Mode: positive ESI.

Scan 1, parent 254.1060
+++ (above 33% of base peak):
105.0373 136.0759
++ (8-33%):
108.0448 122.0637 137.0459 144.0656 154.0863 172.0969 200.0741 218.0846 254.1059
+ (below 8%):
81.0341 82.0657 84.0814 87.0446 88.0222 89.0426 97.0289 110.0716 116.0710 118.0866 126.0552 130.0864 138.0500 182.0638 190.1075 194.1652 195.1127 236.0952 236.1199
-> Precursor loses 2 H2O to 218.0846, 3 H2O to 200.0741. Formula candidates: C9H20NO5S+ (95% of fragment height). The first would be C9H19NO5S as [M+H]+. Assuming C9H20NO5S+: fragments: 218.0846 C9H16NO3S+, 200.0741 C9H14NO2S+, 172.0969 C8H14NO3+, 154.0863 C8H12NO2+, 144.0656 C6H10NO3+, 136.0759 C8H10NO+, 122.0637 C4H12NOS+, 108.0448 C6H6NO+, 105.0373 C4H9OS+, 81.0341 C5H5O+. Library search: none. It comes off at 19 s.

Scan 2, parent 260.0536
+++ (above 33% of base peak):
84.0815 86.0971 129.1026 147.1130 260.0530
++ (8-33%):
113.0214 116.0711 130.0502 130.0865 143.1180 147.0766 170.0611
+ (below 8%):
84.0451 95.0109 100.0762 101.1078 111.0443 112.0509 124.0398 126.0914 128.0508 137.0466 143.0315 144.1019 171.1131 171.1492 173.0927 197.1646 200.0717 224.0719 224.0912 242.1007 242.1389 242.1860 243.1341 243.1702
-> Tentative composition C8H15KNO6+. Another ion of the same compound would help confirm this. It comes off at 19 s.

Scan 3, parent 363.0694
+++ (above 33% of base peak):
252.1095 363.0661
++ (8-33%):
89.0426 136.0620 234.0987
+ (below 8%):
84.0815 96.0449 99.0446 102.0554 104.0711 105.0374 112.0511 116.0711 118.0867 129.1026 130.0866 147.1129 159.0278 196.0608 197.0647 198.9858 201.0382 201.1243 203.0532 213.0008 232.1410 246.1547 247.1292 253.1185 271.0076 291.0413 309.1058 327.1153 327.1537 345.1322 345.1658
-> Fragments with one fitting formula: 136.0620 C5H6N5+, 129.1026 C6H13N2O+, 118.0867 C5H12NO2+, 116.0711 C5H10NO2+, 84.0815 C5H10N+. No formula scored well. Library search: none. It comes off at 20 s.

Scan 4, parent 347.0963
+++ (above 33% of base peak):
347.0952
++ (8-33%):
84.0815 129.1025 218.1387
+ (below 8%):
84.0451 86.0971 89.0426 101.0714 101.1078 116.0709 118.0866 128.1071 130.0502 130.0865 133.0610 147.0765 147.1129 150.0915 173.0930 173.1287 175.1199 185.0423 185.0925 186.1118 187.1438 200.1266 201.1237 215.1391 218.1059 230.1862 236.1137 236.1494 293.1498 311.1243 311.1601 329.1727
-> Fragments with one fitting formula: 147.0765 C5H11N2O3+, 130.0865 C6H12NO2+, 130.0502 C5H8NO3+, 129.1025 C6H13N2O+, 118.0866 C5H12NO2+, 116.0709 C5H10NO2+, 86.0971 C5H12N+, 84.0815 C5H10N+, 84.0451 C4H6NO+. No formula scored well. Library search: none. It comes off at 20 s.

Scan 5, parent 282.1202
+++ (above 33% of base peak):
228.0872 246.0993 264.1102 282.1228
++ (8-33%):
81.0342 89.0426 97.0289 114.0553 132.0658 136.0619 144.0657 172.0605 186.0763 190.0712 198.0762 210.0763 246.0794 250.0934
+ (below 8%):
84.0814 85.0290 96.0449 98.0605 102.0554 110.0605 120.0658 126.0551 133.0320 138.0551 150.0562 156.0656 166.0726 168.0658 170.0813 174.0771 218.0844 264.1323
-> Precursor loses H2O to 264.1102, CH4O to 250.0934, 2 H2O to 246.0993, C6H10O4 to 136.0619. Fragments with one fitting formula: 144.0657 C6H10NO3+, 132.0658 C5H10NO3+, 120.0658 C4H10NO3+, 114.0553 C5H8NO2+, 110.0605 C6H8NO+, 102.0554 C4H8NO2+, 97.0289 C5H5O2+, 81.0342 C5H5O+. No formula scored well. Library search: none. It comes off at 20 s.

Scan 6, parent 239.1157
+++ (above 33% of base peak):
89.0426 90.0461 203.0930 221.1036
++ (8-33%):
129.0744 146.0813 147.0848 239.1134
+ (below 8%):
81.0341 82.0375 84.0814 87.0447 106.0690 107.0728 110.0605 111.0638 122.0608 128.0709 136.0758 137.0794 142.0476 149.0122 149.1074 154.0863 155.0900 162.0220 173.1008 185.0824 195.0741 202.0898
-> The ion is C9H20NO4S+. The selected precursor is its M+1 isotope peak. It comes off at 20 s.

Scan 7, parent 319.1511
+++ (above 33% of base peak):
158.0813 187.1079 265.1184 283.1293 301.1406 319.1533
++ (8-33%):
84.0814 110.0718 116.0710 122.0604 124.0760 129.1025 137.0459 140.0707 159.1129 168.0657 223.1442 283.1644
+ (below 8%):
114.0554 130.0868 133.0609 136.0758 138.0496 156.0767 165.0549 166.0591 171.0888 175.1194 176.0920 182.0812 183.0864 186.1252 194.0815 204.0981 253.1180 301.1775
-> Tentative composition C13H23N2O7+. (p = 0.72). It comes off at 21 s.
Annotated peaks: 84.0814: C5H10N+; 114.0554: C5H8NO2+; 116.0710: C5H10NO2+; 122.0604: C7H8NO+; 124.0760: C7H10NO+; 129.1025: C6H13N2O+; 130.0868: C6H12NO2+; 133.0609: C4H9N2O3+; 136.0758: C8H10NO+; 140.0707: C7H10NO2+; 158.0813: C7H12NO3+; 159.1129: C7H15N2O2+; 168.0657: C8H10NO3+; 176.0920: C7H14NO4+; 183.0864: C6H15O6+; 187.1079: C8H15N2O3+; 194.0815: C10H12NO3+; 223.1442: C12H19N2O2+ (loss of CH4O5); 253.1180: C12H17N2O4+ (loss of CH6O3); 265.1184: C13H17N2O4+ (loss of 3 H2O); 283.1293: C13H19N2O5+ (loss of 2 H2O); 301.1406: C13H21N2O6+ (loss of H2O); 319.1533: C13H23N2O7+ precursor

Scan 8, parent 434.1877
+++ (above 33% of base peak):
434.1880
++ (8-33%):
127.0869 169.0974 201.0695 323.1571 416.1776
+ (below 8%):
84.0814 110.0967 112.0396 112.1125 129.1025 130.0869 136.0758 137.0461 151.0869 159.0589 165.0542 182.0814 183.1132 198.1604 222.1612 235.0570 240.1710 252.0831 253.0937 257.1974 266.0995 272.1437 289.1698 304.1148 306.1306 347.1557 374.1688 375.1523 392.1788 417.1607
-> C17H32N5O4S2+; most likely C17H31N5O4S2 as [M+H]+. No structure assigned. (p = 0.84). It comes off at 22 s.
Annotated peaks: 84.0814: C5H10N+; 110.0967: C7H12N+; 112.0396: C5H6NO2+; 112.1125: C7H14N+; 127.0869: C6H11N2O+; 129.1025: C6H13N2O+; 130.0869: C6H12NO2+; 136.0758: C8H10NO+; 151.0869: C8H11N2O+; 159.0589: C6H11N2OS+; 165.0542: C9H9O3+; 169.0974: C8H13N2O2+; 182.0814: C9H12NO3+; 183.1132: C9H15N2O2+; 198.1604: C10H20N3O+; 222.1612: C12H20N3O+; 240.1710: C12H22N3O2+; 252.0831: C8H18N3O2S2+; 257.1974: C12H25N4O2+; 266.0995: C9H20N3O2S2+; 272.1437: C12H22N3O2S+; 289.1698: C12H25N4O2S+; 304.1148: C12H22N3O2S2+; 306.1306: C12H24N3O2S2+; 323.1571: C12H27N4O2S2+; 347.1557: C17H23N4O2S+ (loss of H9NO2S); 374.1688: C15H28N5O2S2+ (loss of C2H4O2); 375.1523: C15H27N4O3S2+ (loss of C2H5NO); 392.1788: C15H30N5O3S2+ (loss of C2H2O); 416.1776: C17H30N5O3S2+ (loss of H2O); 434.1880: C17H32N5O4S2+ precursor

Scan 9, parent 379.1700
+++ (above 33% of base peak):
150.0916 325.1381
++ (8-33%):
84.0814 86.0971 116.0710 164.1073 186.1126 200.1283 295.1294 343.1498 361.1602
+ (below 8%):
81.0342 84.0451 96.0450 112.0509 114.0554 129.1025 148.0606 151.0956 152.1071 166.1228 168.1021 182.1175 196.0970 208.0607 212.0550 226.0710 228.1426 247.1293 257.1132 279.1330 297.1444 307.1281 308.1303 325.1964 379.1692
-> C15H27N2O9+; most likely C15H26N2O9 as [M+H]+. No structure assigned. (p = 0.82). It comes off at 23 s.
Annotated peaks: 81.0342: C5H5O+; 84.0814: C5H10N+; 86.0971: C5H12N+; 96.0450: C5H6NO+; 116.0710: C5H10NO2+; 129.1025: C6H13N2O+; 148.0606: C5H10NO4+; 150.0916: C9H12NO+; 152.1071: C9H14NO+; 164.1073: C10H14NO+; 168.1021: C9H14NO2+; 186.1126: C9H16NO3+; 200.1283: C10H18NO3+; 247.1293: C10H19N2O5+; 295.1294: C14H19N2O5+ (loss of CH8O4); 343.1498: C15H23N2O7+ (loss of 2 H2O); 361.1602: C15H25N2O8+ (loss of H2O); 379.1692: C15H27N2O9+ precursor
Candidates for C15H26N2O9 [M+H]+, with the chance of each: CC(C)C(NCC1(O)OCC(O)C1O)C(=O)NC(CCC(=O)O)C(=O)O (in silico), p=0.17; other, p=0.83

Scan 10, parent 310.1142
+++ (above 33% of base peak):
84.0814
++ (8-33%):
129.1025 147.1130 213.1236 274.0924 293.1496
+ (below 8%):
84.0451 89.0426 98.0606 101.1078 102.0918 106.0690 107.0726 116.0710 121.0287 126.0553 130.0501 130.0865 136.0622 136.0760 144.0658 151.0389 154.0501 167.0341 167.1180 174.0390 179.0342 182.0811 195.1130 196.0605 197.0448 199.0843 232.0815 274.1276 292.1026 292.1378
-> C11H20NO9+; most likely C11H19NO9 as [M+H]+. No structure assigned. A better scan would help confirm this. (p = 0.83). It comes off at 23 s.
Annotated peaks: 84.0814: C5H10N+; 98.0606: C5H8NO+; 116.0710: C5H10NO2+; 121.0287: C7H5O2+; 126.0553: C6H8NO2+; 130.0865: C6H12NO2+; 136.0760: C8H10NO+; 167.0341: C8H7O4+; 274.0924: C11H16NO7+ (loss of 2 H2O)
Candidates for C11H19NO9 [M+H]+, with the chance of each: N-acetylneuraminate, CC(=O)NC1C(O)CC(O)(C(=O)O)OC1C(O)C(O)CO, p=0.15; Aceneuramic acid, CC(=O)NC(C(O)CC(=O)C(=O)O)C(O)C(O)C(O)CO, p=0.09; CC(=O)NC1C(O)CC2(OC1C(O)C(O)CO)OC2(O)O, p=0.05; CC(=O)NC1C(C(=O)O)OC(C(O)C(O)CO)C(O)C1O, p=0.03; CC(=O)NC(C(O)C(O)CO)C1OC(O)(C(=O)O)CC1O, p=0.03; other, p=0.65

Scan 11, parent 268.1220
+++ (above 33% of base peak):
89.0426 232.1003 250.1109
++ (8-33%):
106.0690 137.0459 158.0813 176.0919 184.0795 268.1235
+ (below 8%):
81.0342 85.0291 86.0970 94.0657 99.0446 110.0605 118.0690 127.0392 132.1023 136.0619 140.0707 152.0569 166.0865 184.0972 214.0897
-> C10H22NO5S+; most likely C10H21NO5S as [M+H]+. No structure assigned. (p = 0.86). It comes off at 25 s.
Annotated peaks: 89.0426: C4H9S+; 106.0690: C4H12NS+; 140.0707: C7H10NO2+; 158.0813: C7H12NO3+; 176.0919: C7H14NO4+ (loss of C3H8OS); 184.0795: C9H14NOS+ (loss of CH8O4); 214.0897: C10H16NO2S+ (loss of 3 H2O); 232.1003: C10H18NO3S+ (loss of 2 H2O); 250.1109: C10H20NO4S+ (loss of H2O); 268.1235: C10H22NO5S+ precursor
Candidates for C10H21NO5S [M+H]+, with the chance of each: CSCCCNC(C=O)C(O)C(O)C(O)CO, p=0.32; CSCCCNCC(=O)C(O)C(O)C(O)CO (in silico), p=0.12; other, p=0.56

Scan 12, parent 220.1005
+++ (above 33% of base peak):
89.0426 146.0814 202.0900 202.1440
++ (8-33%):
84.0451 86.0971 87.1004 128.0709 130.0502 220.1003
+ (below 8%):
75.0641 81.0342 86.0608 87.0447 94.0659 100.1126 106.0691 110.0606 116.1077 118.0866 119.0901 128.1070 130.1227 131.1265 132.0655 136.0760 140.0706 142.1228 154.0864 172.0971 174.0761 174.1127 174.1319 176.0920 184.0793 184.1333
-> C9H18NO3S+; most likely C9H17NO3S as [M+H]+. No structure assigned. (p = 0.87). It comes off at 25 s.
Annotated peaks: 81.0342: C5H5O+; 84.0451: C4H6NO+; 86.0971: C5H12N+; 89.0426: C4H9S+; 110.0606: C6H8NO+; 128.0709: C6H10NO2+ (loss of C3H8OS); 130.0502: C5H8NO3+ (loss of C4H10S); 142.1228: C8H16NO+ (loss of CH2O2S); 146.0814: C6H12NO3+ (loss of C3H6S); 154.0864: C8H12NO2+ (loss of CH6OS); 184.0793: C9H14NOS+ (loss of 2 H2O); 202.0900: C9H16NO2S+ (loss of H2O); 220.1003: C9H18NO3S+ precursor
Candidates for C9H17NO3S [M+H]+, with the chance of each: 5-(3-methylsulfanylpropylamino)-5-oxopentanoic acid, CSCCCNC(=O)CCCC(=O)O, p=0.41; other, p=0.59

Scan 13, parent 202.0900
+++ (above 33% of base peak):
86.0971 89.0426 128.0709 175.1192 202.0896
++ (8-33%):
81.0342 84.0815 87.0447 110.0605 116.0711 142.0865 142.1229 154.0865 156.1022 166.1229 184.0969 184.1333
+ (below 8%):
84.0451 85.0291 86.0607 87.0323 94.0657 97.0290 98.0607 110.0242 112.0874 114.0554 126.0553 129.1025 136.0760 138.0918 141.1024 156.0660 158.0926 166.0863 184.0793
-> Tentative composition C9H16NO2S+. May be an in-source fragment. (p = 0.51). It comes off at 26 s.
Annotated peaks: 81.0342: C5H5O+; 84.0451: C4H6NO+; 84.0815: C5H10N+; 85.0291: C4H5O2+; 86.0607: C4H8NO+; 86.0971: C5H12N+; 87.0447: C4H7O2+; 89.0426: C4H9S+; 98.0607: C5H8NO+; 110.0242: C5H4NO2+ (loss of C4H12S); 110.0605: C6H8NO+ (loss of C3H8OS); 114.0554: C5H8NO2+ (loss of C4H8S); 116.0711: C5H10NO2+ (loss of C4H6S); 128.0709: C6H10NO2+ (loss of C3H6S); 136.0760: C8H10NO+ (loss of CH6OS); 138.0918: C8H12NO+ (loss of CH4OS); 142.0865: C7H12NO2+ (loss of C2H4S); 142.1229: C8H16NO+ (loss of COS); 154.0865: C8H12NO2+ (loss of CH4S); 156.1022: C8H14NO2+ (loss of CH2S); 166.0863: C9H12NO2+ (loss of H4S); 184.0793: C9H14NOS+ (loss of H2O); 202.0896: C9H16NO2S+ precursor

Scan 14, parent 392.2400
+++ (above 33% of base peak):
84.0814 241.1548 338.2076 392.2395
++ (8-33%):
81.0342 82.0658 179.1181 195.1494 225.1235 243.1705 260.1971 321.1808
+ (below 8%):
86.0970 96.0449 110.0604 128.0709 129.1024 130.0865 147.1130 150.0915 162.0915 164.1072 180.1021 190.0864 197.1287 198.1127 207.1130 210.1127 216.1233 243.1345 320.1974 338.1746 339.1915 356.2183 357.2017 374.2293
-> Precursor loses 3 H2O to 338.2076, C5H8O4 to 260.1971. Fragments with one fitting formula: 110.0604 C6H8NO+, 96.0449 C5H6NO+, 84.0814 C5H10N+, 82.0658 C5H8N+, 81.0342 C5H5O+. Formula candidates: C17H34N3O7+ (90% of fragment height). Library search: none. It comes off at 26 s.

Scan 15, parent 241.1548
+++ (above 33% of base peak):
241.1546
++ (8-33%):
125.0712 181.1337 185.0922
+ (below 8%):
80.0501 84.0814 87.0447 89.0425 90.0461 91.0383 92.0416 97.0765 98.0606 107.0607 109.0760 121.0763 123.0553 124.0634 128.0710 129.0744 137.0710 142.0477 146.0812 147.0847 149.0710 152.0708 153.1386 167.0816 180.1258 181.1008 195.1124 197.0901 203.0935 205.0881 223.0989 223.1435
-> Tentatively Pirbuterol, CC(C)(C)NCC(O)c1ccc(O)c(CO)n1 or a related isomer (C12H20N2O3, [M+H]+). (p = 0.52). It comes off at 26 s.
Annotated peaks: 91.0383: C3H7O3+; 121.0763: C7H9N2+; 125.0712: C6H9N2O+; 137.0710: C7H9N2O+; 146.0812: C6H12NO3+ (loss of C6H9N); 167.0816: C8H11N2O2+ (loss of C4H10O); 181.1337: C10H17N2O+ (loss of C2H4O2); 185.0922: C8H13N2O3+ (loss of C4H8); 241.1546: C12H21N2O3+ precursor

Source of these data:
Organism: Mus musculus
Mass spectrometer: Q Exactive
Preparation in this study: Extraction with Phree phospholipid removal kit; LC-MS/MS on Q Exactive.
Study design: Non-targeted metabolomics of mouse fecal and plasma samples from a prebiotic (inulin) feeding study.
Sample metadata: treatment: inulin prebiotic; extract: Phree phospholipid removal kit; material: feces
Title: Plasma and Fecal Samples
Keywords: metabolomics, plasma
Repository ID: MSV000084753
